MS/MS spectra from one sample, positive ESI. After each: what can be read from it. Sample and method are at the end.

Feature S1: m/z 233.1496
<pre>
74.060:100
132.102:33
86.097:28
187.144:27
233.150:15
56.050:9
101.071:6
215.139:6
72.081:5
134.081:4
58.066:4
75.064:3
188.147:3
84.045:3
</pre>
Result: C10H21N2O4+; most likely C10H20N2O4 as [M+H]+. No structure assigned. Class: Carboxylic acids and derivatives. Confidence 0.98. RT 0.5 min.
Ranked candidates for C10H20N2O4 [M+H]+: 30% Threonylleucine, CC(C)CC(NC(=O)C(N)C(C)O)C(=O)O | 10% Thr-Ile, CCC(C)C(NC(=O)C(N)C(C)O)C(=O)O | 60% other
Peak formulas, by exact mass: 56.050 = C3H6N+ | 72.081 = C4H10N+ | 74.060 = C3H8NO+ | 86.097 = C5H12N+ | 101.071 = C4H9N2O+ | 132.102 = C6H14NO2+ | 187.144 = C9H19N2O2+ (loss of CH2O2) | 215.139 = C10H19N2O3+ (loss of H2O) | 233.150 = C10H21N2O4+ (precursor)

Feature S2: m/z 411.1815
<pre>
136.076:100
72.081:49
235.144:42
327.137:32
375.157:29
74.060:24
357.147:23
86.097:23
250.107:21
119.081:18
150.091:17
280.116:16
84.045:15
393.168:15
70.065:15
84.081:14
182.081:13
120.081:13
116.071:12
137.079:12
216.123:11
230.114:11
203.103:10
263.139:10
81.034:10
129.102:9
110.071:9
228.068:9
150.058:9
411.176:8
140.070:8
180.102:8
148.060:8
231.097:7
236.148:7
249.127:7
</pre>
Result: Low-mass fragments fit 119.081 C4H11N2O2+, 116.071 C5H10NO2+, 86.097 C5H12N+, 84.081 C5H10N+, 84.045 C4H6NO+, 74.060 C3H8NO+, 72.081 C4H10N+, 70.065 C4H8N+. Often a marker: 86.097 (leucine or isoleucine immonium), 84.045 (glutamate or glutamine fragment); isomers are possible. No confident formula. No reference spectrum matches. RT 0.6 min.

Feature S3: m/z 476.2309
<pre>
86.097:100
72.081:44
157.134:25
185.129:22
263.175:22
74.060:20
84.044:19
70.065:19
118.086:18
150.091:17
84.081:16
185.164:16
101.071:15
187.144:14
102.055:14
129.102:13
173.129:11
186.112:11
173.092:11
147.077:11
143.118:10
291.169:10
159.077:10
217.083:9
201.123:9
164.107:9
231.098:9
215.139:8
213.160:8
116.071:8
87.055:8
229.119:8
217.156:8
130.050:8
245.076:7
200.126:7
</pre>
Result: Low-mass fragments fit 130.050 C5H8NO3+, 118.086 C5H12NO2+, 116.071 C5H10NO2+, 102.055 C4H8NO2+, 101.071 C4H9N2O+, 87.055 C3H7N2O+, 86.097 C5H12N+, 84.081 C5H10N+, 84.044 C4H6NO+, 74.060 C3H8NO+, 72.081 C4H10N+, 70.065 C4H8N+. Often a marker: 86.097 (leucine or isoleucine immonium), 84.081 (lysine or pipecolate immonium), 84.044 (glutamate or glutamine fragment); isomers are possible. No confident formula. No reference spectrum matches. RT 0.6 min.

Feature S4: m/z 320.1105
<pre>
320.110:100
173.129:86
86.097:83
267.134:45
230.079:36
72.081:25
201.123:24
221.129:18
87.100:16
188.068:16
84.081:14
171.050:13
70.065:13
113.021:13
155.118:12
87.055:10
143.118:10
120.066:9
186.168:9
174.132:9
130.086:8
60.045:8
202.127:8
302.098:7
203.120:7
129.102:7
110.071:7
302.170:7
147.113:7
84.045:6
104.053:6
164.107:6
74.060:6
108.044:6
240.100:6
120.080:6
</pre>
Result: C14H19NNaO6+; most likely C14H19NO6 as [M+Na]+. No structure assigned. RT 0.6 min.

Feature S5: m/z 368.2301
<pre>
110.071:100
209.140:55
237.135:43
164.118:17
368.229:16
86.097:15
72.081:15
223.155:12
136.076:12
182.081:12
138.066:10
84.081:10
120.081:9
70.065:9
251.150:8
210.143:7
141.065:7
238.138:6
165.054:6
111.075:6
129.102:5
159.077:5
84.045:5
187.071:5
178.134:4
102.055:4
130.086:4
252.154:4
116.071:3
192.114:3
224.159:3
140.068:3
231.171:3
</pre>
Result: C17H30N5O4+; most likely C17H29N5O4 as [M+H]+. No structure assigned. Confidence 1.00. RT 0.6 min.
Ranked candidates for C17H29N5O4 [M+H]+: 17% CCC(C)C(NC(=O)C(NC(=O)C(N)Cc1cnc[nH]1)C(C)C)C(=O)O | 6% CC(C)CC(NC(=O)C(NC(=O)C(N)Cc1cnc[nH]1)C(C)C)C(=O)O | 77% other
Peak formulas, by exact mass: 70.065 = C4H8N+ | 72.081 = C4H10N+ | 84.045 = C4H6NO+ | 84.081 = C5H10N+ | 86.097 = C5H12N+ | 110.071 = C5H8N3+ | 136.076 = C8H10NO+ | 138.066 = C6H8N3O+ | 141.065 = C6H9N2O2+ | 159.077 = C6H11N2O3+ | 164.118 = C9H14N3+ | 165.054 = C9H9O3+ | 178.134 = C10H16N3+ | 182.081 = C9H12NO3+ | 187.071 = C7H11N2O4+ | 209.140 = C10H17N4O+ | 223.155 = C11H19N4O+ | 237.135 = C11H17N4O2+ | 251.150 = C12H19N4O2+ | 368.229 = C17H30N5O4+ (precursor)

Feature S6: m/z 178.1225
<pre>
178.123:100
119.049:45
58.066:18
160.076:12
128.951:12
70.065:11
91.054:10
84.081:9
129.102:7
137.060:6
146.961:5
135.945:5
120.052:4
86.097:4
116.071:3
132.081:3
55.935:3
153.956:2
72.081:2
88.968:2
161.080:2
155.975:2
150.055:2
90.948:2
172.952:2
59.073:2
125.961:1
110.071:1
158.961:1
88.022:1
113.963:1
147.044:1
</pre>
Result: Best ion formula, uncertain: C11H16NO+. Confidence 0.84. RT 0.6 min.
Peak formulas, by exact mass: 58.066 = C3H8N+ | 70.065 = C4H8N+ | 72.081 = C4H10N+ | 84.081 = C5H10N+ (loss of C6H6O) | 86.097 = C5H12N+ (loss of C6H4O) | 91.054 = C7H7+ (loss of C4H9NO) | 119.049 = C8H7O+ (loss of C3H9N) | 132.081 = C9H10N+ (loss of C2H6O) | 178.123 = C11H16NO+ (precursor)

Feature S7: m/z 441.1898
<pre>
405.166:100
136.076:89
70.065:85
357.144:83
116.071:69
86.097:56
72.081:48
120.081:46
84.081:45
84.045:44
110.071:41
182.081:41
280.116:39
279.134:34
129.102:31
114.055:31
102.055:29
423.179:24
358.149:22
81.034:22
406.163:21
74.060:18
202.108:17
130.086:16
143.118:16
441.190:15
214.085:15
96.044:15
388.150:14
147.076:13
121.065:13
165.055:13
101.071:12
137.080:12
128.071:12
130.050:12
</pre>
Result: Best ion formula, uncertain: C20H29N2O9+. Confidence 0.52. RT 0.6 min.
Ranked candidates for C20H28N2O9 [M+H]+: 8% O=C(CNC(Cc1ccc(O)cc1)C(=O)N1CCCC1C(=O)O)C(O)C(O)C(O)CO (in silico) | 5% NC(Cc1ccc(O)cc1)C(=O)N1CCCC1C(=O)OCC1OC(O)C(O)C(O)C1O | 3% O=C(O)C1CCCN1C(=O)C(Cc1ccc(O)cc1)NCC1(O)OC(CO)C(O)C1O (in silico) | 84% other
Peak formulas, by exact mass: 70.065 = C4H8N+ | 72.081 = C4H10N+ | 74.060 = C3H8NO+ | 81.034 = C5H5O+ | 84.045 = C4H6NO+ | 84.081 = C5H10N+ | 86.097 = C5H12N+ | 96.044 = C5H6NO+ | 101.071 = C4H9N2O+ | 102.055 = C4H8NO2+ | 114.055 = C5H8NO2+ | 116.071 = C5H10NO2+ | 121.065 = C8H9O+ | 128.071 = C6H10NO2+ | 130.050 = C5H8NO3+ | 130.086 = C6H12NO2+ | 136.076 = C8H10NO+ | 143.118 = C7H15N2O+ | 147.076 = C5H11N2O3+ | 165.055 = C9H9O3+ | 182.081 = C9H12NO3+ | 202.108 = C9H16NO4+ | 214.085 = C13H12NO2+ | 279.134 = C14H19N2O4+ | 280.116 = C14H18NO5+ | 357.144 = C19H21N2O5+ (loss of CH8O4) | 405.166 = C20H25N2O7+ (loss of 2 H2O) | 423.179 = C20H27N2O8+ (loss of H2O) | 441.190 = C20H29N2O9+ (precursor)

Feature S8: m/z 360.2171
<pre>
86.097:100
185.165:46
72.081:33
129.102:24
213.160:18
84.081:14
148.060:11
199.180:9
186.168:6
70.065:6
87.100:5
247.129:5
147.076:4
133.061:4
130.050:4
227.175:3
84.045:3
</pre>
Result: Low-mass fragments fit 86.097 C5H12N+, 84.081 C5H10N+, 72.081 C4H10N+, 70.065 C4H8N+. Often a marker: 86.097 (leucine or isoleucine immonium); isomers are possible. No confident formula. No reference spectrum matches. RT 0.6 min.

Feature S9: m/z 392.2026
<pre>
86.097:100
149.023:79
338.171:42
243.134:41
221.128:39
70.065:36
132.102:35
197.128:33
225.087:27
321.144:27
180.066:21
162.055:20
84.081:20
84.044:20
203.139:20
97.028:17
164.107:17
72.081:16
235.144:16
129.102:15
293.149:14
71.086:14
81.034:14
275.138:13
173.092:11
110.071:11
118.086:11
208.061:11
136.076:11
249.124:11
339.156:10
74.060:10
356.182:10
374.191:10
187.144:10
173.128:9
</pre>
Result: Precursor loses 3 H2O to 338.171. Low-mass fragments fit 118.086 C5H12NO2+, 86.097 C5H12N+, 84.081 C5H10N+, 84.044 C4H6NO+, 74.060 C3H8NO+, 72.081 C4H10N+, 71.086 C5H11+, 70.065 C4H8N+. Often a marker: 86.097 (leucine or isoleucine immonium), 84.081 (lysine or pipecolate immonium), 84.044 (glutamate or glutamine fragment); isomers are possible. No confident formula. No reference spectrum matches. RT 0.6 min.

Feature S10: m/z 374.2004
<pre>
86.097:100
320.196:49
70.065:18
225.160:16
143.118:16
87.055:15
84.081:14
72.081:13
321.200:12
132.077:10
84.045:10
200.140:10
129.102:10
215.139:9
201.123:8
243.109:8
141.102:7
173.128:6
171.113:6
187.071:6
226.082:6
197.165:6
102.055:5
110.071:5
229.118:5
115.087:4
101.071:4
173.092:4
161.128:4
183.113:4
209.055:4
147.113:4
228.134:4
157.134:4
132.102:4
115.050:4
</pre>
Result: Low-mass fragments fit 87.055 C3H7N2O+, 86.097 C5H12N+, 84.081 C5H10N+, 84.045 C4H6NO+, 72.081 C4H10N+, 70.065 C4H8N+. Often a marker: 86.097 (leucine or isoleucine immonium), 70.065 (proline immonium); isomers are possible. No confident formula. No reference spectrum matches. RT 0.6 min.

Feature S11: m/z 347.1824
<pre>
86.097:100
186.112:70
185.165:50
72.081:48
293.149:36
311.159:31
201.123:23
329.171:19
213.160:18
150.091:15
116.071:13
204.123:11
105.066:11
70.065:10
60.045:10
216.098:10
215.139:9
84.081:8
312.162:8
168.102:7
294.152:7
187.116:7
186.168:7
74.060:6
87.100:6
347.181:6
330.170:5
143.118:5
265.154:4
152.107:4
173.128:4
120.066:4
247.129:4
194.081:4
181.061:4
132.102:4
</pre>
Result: Best ion formula, uncertain: C15H27N2O7+. A better scan would help confirm this. Confidence 0.73. RT 0.6 min.
Peak formulas, by exact mass: 60.045 = C2H6NO+ | 70.065 = C4H8N+ | 72.081 = C4H10N+ | 74.060 = C3H8NO+ | 84.081 = C5H10N+ | 86.097 = C5H12N+ | 105.066 = C3H9N2O2+ | 116.071 = C5H10NO2+ | 143.118 = C7H15N2O+ | 150.091 = C9H12NO+ | 152.107 = C9H14NO+ | 168.102 = C9H14NO2+ | 173.128 = C8H17N2O2+ | 185.165 = C10H21N2O+ | 186.112 = C9H16NO3+ | 201.123 = C9H17N2O3+ | 204.123 = C9H18NO4+ | 213.160 = C11H21N2O2+ | 215.139 = C10H19N2O3+ | 265.154 = C14H21N2O3+ (loss of CH6O4) | 293.149 = C15H21N2O4+ (loss of 3 H2O) | 311.159 = C15H23N2O5+ (loss of 2 H2O) | 329.171 = C15H25N2O6+ (loss of H2O) | 347.181 = C15H27N2O7+ (precursor)

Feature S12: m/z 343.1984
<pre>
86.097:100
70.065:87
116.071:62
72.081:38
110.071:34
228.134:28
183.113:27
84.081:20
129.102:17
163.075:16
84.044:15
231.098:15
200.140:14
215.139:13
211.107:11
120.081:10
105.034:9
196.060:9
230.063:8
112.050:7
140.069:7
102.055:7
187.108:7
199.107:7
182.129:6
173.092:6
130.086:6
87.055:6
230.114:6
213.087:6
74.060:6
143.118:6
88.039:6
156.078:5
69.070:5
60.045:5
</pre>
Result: Tentatively Leu-Asn-Pro, CC(C)CC(N)C(=O)NC(CC(N)=O)C(=O)N1CCCC1C(=O)O or a related isomer (C15H26N4O5, [M+H]+). Confidence 0.51. RT 0.7 min.
Ranked candidates for C15H26N4O5 [M+H]+: 38% Leu-Asn-Pro, CC(C)CC(N)C(=O)NC(CC(N)=O)C(=O)N1CCCC1C(=O)O | 7% Ile-Asn-Pro, CCC(C)C(N)C(=O)NC(CC(N)=O)C(=O)N1CCCC1C(=O)O | 55% other
Peak formulas, by exact mass: 60.045 = C2H6NO+ | 69.070 = C5H9+ | 70.065 = C4H8N+ | 72.081 = C4H10N+ | 74.060 = C3H8NO+ | 84.044 = C4H6NO+ | 84.081 = C5H10N+ | 86.097 = C5H12N+ | 87.055 = C3H7N2O+ | 88.039 = C3H6NO2+ | 102.055 = C4H8NO2+ | 105.034 = C7H5O+ | 110.071 = C5H8N3+ | 112.050 = C4H6N3O+ | 116.071 = C5H10NO2+ | 130.086 = C6H12NO2+ | 143.118 = C7H15N2O+ | 156.078 = C6H10N3O2+ | 163.075 = C10H11O2+ | 173.092 = C7H13N2O3+ | 182.129 = C9H16N3O+ | 183.113 = C9H15N2O2+ | 187.108 = C8H15N2O3+ | 196.060 = C9H10NO4+ | 199.107 = C9H15N2O3+ | 200.140 = C9H18N3O2+ | 211.107 = C10H15N2O3+ | 213.087 = C9H13N2O4+ | 215.139 = C10H19N2O3+ | 228.134 = C10H18N3O3+ | 230.114 = C9H16N3O4+ | 231.098 = C9H15N2O5+

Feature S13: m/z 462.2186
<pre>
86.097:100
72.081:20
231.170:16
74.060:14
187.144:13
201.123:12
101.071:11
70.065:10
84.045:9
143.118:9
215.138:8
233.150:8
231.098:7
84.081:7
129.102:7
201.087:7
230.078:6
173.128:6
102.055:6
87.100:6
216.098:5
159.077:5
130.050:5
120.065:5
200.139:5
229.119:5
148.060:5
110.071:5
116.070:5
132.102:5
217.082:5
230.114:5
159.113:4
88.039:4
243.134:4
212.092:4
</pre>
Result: Best ion formula, uncertain: C18H32N5O9+. A better scan would help confirm this. Confidence 0.59. RT 0.7 min.
Peak formulas, by exact mass: 70.065 = C4H8N+ | 72.081 = C4H10N+ | 74.060 = C3H8NO+ | 84.045 = C4H6NO+ | 84.081 = C5H10N+ | 86.097 = C5H12N+ | 88.039 = C3H6NO2+ | 101.071 = C4H9N2O+ | 102.055 = C4H8NO2+ | 110.071 = C5H8N3+ | 116.070 = C5H10NO2+ | 130.050 = C5H8NO3+ | 132.102 = C6H14NO2+ | 143.118 = C7H15N2O+ | 148.060 = C5H10NO4+ | 159.077 = C6H11N2O3+ | 159.113 = C7H15N2O2+ | 173.128 = C8H17N2O2+ | 187.144 = C9H19N2O2+ | 200.139 = C9H18N3O2+ | 201.087 = C8H13N2O4+ | 201.123 = C9H17N2O3+ | 215.138 = C10H19N2O3+ | 216.098 = C8H14N3O4+ | 217.082 = C8H13N2O5+ | 229.119 = C10H17N2O4+ | 230.078 = C8H12N3O5+ | 230.114 = C9H16N3O4+ | 231.098 = C9H15N2O5+ | 231.170 = C11H23N2O3+ | 233.150 = C10H21N2O4+ | 243.134 = C11H19N2O4+

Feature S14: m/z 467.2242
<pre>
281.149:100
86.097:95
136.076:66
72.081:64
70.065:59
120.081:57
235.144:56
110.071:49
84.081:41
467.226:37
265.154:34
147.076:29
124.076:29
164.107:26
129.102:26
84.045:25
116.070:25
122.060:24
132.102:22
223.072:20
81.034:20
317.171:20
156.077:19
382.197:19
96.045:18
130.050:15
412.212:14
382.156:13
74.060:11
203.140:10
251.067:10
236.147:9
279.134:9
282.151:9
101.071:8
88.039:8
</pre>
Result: Low-mass fragments fit 164.107 C10H14NO+, 147.076 C5H11N2O3+, 130.050 C5H8NO3+, 116.070 C5H10NO2+, 101.071 C4H9N2O+, 88.039 C3H6NO2+, 86.097 C5H12N+, 84.081 C5H10N+, 84.045 C4H6NO+, 81.034 C5H5O+, 74.060 C3H8NO+, 72.081 C4H10N+, 70.065 C4H8N+. Often a marker: 86.097 (leucine or isoleucine immonium), 84.081 (lysine or pipecolate immonium), 84.045 (glutamate or glutamine fragment); isomers are possible. No confident formula. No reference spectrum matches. RT 0.7 min.

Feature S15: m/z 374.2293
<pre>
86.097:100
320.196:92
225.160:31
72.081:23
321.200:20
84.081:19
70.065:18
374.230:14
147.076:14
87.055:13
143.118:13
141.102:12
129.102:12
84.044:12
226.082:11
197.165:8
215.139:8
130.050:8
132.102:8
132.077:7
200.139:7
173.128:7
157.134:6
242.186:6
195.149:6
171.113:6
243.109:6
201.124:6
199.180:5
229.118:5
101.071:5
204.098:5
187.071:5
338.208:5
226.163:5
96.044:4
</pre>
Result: Best ion formula, uncertain: C17H32N3O6+. A better scan would help confirm this. Confidence 0.54. RT 0.7 min.
Ranked candidates for C17H31N3O6 [M+H]+: 7% Ile-Ile-Glu, CCC(C)C(N)C(=O)NC(C(=O)NC(CCC(=O)O)C(=O)O)C(C)CC | 5% Leu-Leu-Glu, CC(C)CC(N)C(=O)NC(CC(C)C)C(=O)NC(CCC(=O)O)C(=O)O | 3% Ile-Leu-Glu, CCC(C)C(N)C(=O)NC(CC(C)C)C(=O)NC(CCC(=O)O)C(=O)O | 85% other
Peak formulas, by exact mass: 70.065 = C4H8N+ | 72.081 = C4H10N+ | 84.044 = C4H6NO+ | 84.081 = C5H10N+ | 86.097 = C5H12N+ | 87.055 = C3H7N2O+ | 96.044 = C5H6NO+ | 101.071 = C4H9N2O+ | 130.050 = C5H8NO3+ | 132.077 = C4H10N3O2+ | 132.102 = C6H14NO2+ | 141.102 = C7H13N2O+ | 143.118 = C7H15N2O+ | 147.076 = C5H11N2O3+ | 157.134 = C8H17N2O+ | 171.113 = C8H15N2O2+ | 173.128 = C8H17N2O2+ | 187.071 = C7H11N2O4+ | 195.149 = C11H19N2O+ | 197.165 = C11H21N2O+ | 199.180 = C11H23N2O+ | 200.139 = C9H18N3O2+ | 201.124 = C9H17N2O3+ | 204.098 = C7H14N3O4+ | 215.139 = C10H19N2O3+ | 225.160 = C12H21N2O2+ | 226.082 = C11H14O5+• | 229.118 = C10H17N2O4+ | 242.186 = C12H24N3O2+ | 320.196 = C17H26N3O3+ (loss of 3 H2O) | 338.208 = C17H28N3O4+ (loss of 2 H2O) | 374.230 = C17H32N3O6+ (precursor)

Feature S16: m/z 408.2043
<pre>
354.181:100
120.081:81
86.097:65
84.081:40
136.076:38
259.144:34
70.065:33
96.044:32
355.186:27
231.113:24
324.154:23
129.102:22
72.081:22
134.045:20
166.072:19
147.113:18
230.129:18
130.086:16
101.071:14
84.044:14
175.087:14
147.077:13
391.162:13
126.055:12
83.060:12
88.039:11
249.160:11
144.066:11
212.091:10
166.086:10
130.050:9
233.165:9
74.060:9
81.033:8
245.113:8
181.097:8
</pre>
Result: Low-mass fragments fit 147.113 C6H15N2O2+, 144.066 C6H10NO3+, 130.050 C5H8NO3+, 126.055 C6H8NO2+, 101.071 C4H9N2O+, 88.039 C3H6NO2+, 86.097 C5H12N+, 84.081 C5H10N+, 84.044 C4H6NO+, 83.060 C4H7N2+, 74.060 C3H8NO+, 72.081 C4H10N+, 70.065 C4H8N+. Often a marker: 86.097 (leucine or isoleucine immonium), 84.081 (lysine or pipecolate immonium), 70.065 (proline immonium); isomers are possible. No confident formula. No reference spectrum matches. RT 0.7 min.

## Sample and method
Sample origin: Mus musculus
Instrument: Q Exactive
Run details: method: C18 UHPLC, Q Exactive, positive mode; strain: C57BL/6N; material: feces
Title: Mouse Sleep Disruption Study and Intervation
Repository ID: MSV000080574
